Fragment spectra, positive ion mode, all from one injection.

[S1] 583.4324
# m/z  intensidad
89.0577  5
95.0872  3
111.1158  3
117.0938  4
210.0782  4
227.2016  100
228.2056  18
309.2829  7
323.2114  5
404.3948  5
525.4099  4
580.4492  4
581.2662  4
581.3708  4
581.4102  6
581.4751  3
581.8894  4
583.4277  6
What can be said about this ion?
Tentative composition C32H64KO6+. A better scan would help confirm this. Eluted at 8.6 min.

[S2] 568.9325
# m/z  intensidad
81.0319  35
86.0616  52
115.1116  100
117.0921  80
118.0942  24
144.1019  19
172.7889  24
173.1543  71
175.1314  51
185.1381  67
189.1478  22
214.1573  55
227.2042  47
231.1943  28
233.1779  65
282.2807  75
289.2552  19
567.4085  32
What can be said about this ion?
By mass alone: 173.1543 C10H21O2+, 144.1019 C7H14NO2+. Eluted at 8.6 min.

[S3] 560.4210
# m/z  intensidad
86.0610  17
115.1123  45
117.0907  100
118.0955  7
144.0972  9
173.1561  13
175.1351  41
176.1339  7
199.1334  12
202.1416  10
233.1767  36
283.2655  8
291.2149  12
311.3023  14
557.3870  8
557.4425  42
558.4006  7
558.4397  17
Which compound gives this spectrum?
By mass alone: 115.1123 C7H15O+. Eluted at 8.6 min.

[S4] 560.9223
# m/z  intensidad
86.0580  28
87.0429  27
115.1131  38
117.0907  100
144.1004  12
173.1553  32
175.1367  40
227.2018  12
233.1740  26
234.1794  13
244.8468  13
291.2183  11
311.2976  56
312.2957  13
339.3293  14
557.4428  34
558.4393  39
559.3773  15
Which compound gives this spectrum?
By mass alone: 87.0429 C4H7O2+. Eluted at 8.5 min.

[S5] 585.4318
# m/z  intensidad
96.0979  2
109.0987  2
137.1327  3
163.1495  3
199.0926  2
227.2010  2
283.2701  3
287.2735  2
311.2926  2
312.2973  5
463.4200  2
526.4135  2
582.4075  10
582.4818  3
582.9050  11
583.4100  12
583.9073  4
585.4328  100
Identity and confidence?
Tentative composition C33H61O8+. A better scan would help confirm this. Eluted at 8.5 min.

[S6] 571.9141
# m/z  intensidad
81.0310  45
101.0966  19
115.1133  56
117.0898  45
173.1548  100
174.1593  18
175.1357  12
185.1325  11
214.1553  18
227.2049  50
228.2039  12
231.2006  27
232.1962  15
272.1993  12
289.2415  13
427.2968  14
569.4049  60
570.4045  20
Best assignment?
By mass alone: 101.0966 C6H13O+. Eluted at 8.6 min.

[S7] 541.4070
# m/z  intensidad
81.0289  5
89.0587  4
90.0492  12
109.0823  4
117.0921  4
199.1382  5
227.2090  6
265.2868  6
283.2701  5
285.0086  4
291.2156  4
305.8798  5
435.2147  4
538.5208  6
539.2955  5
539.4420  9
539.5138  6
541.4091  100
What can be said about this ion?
Tentative composition C29H58NaO7+. This ion alone may not settle the call. Eluted at 8.6 min.

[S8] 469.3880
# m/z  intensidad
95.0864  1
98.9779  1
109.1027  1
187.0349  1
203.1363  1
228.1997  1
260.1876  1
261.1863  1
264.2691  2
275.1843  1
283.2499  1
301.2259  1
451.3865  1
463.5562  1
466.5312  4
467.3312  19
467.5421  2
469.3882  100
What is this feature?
Tentative composition C26H54NaO5+. This ion alone may not settle the call. Eluted at 8.5 min.

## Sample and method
Organism: Homo sapiens
Acquired on: maXis
Study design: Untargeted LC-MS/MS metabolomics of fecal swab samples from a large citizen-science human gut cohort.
Material: feces
Extract: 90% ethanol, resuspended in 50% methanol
Title: AmericanGut3K dataset
